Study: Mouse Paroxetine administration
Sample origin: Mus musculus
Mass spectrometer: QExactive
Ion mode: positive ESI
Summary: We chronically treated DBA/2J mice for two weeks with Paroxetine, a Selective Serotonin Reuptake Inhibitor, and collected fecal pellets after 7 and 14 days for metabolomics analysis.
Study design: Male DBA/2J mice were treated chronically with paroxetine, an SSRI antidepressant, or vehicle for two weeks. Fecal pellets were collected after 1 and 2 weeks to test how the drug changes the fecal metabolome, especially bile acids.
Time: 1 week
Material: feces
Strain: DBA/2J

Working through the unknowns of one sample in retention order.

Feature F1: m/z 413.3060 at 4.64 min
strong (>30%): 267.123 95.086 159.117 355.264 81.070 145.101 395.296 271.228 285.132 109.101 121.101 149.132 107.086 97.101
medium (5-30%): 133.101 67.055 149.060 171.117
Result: Mass differences fit H2O to 395.296. By mass alone: 171.117 C13H15+, 159.117 C12H15+, 149.132 C11H17+, 145.101 C11H13+, 133.101 C10H13+, 121.101 C9H13+, 109.101 C8H13+, 107.086 C8H11+, 97.101 C7H13+, 95.086 C7H11+, 81.070 C6H9+, 67.055 C5H7+.

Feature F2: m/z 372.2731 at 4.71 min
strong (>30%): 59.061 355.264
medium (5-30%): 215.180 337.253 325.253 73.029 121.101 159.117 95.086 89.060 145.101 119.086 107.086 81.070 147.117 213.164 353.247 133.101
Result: By mass alone: 159.117 C12H15+, 147.117 C11H15+, 145.101 C11H13+, 133.101 C10H13+, 121.101 C9H13+, 119.086 C9H11+, 107.086 C8H11+, 95.086 C7H11+, 89.060 C4H9O2+, 81.070 C6H9+, 73.029 C3H5O2+, 59.061 C2H7N2+.

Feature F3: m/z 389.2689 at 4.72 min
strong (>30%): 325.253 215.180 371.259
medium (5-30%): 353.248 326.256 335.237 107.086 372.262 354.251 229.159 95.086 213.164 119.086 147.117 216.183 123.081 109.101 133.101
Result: [M+H]+ of C24H36O4; a weak lead is 3,12-Diketocholanic acid, CC(CCC(=O)O)C1CCC2C3CCC4CC(=O)CCC4(C)C3CC(=O)C12C or something close to it. Class: Steroids and steroid derivatives. Estimated probability 0.52.
Assigned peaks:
371.259 C24H35O3+ loss of H2O
353.248 C24H33O2+ loss of 2 H2O
335.237 C24H31O+ loss of 3 H2O
325.253 C23H33O+ loss of CH2O2 + H2O
229.159 C16H21O+
215.180 C16H23+
213.164 C16H21+
147.117 C11H15+
133.101 C10H13+
123.081 C8H11O+
119.086 C9H11+
109.101 C8H13+
107.086 C8H11+
95.086 C7H11+
Ranked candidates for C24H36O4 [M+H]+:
3,12-Diketocholanic acid, CC(CCC(=O)O)C1CCC2C3CCC4CC(=O)CCC4(C)C3CC(=O)C12C, p=40%
7,12-Dioxo-5beta-cholan-24-oic acid, CC(CCC(=O)O)C1CCC2C3C(=O)CC4CCCCC4(C)C3CC(=O)C12C, p=4%
other, p=56%

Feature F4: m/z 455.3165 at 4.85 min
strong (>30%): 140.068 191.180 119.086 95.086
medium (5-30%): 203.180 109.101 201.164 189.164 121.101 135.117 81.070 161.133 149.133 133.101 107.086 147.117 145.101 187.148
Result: Tentative composition C29H43O4+. A better scan would help confirm this. Estimated probability 0.83.
Assigned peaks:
203.180 C15H23+
201.164 C15H21+
191.180 C14H23+
189.164 C14H21+
187.148 C14H19+
161.133 C12H17+
149.133 C11H17+
147.117 C11H15+
145.101 C11H13+
135.117 C10H15+
133.101 C10H13+
121.101 C9H13+
119.086 C9H11+
109.101 C8H13+
107.086 C8H11+
95.086 C7H11+
81.070 C6H9+

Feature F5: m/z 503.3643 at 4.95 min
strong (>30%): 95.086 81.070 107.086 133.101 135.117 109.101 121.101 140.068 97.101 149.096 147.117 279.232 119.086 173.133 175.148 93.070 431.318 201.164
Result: By mass alone: 173.133 C13H17+, 149.096 C10H13O+, 147.117 C11H15+, 135.117 C10H15+, 133.101 C10H13+, 121.101 C9H13+, 119.086 C9H11+, 109.101 C8H13+, 107.086 C8H11+, 97.101 C7H13+, 95.086 C7H11+, 93.070 C7H9+, 81.070 C6H9+. Formula candidates: C33H47N2O2+, score 0.20.

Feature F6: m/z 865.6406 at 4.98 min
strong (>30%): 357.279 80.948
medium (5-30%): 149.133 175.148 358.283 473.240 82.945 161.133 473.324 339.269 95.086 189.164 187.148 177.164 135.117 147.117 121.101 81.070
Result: By mass alone: 161.133 C12H17+, 149.133 C11H17+, 147.117 C11H15+, 135.117 C10H15+, 121.101 C9H13+, 95.086 C7H11+, 81.070 C6H9+.

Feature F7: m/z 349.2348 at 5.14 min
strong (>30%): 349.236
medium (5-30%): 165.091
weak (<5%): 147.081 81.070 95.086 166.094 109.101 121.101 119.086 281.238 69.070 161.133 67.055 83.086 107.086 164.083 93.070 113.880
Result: C19H34NaO4+; most likely C19H34O4 as [M+Na]+. No structure assigned. This ion alone may not settle the call. Estimated probability 0.75.
Assigned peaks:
349.236 C19H34NaO4+ precursor
165.091 C10H13O2+
161.133 C12H17+
147.081 C10H11O+
121.101 C9H13+
119.086 C9H11+
109.101 C8H13+
107.086 C8H11+
95.086 C7H11+
83.086 C6H11+
81.070 C6H9+
69.070 C5H9+
67.055 C5H7+
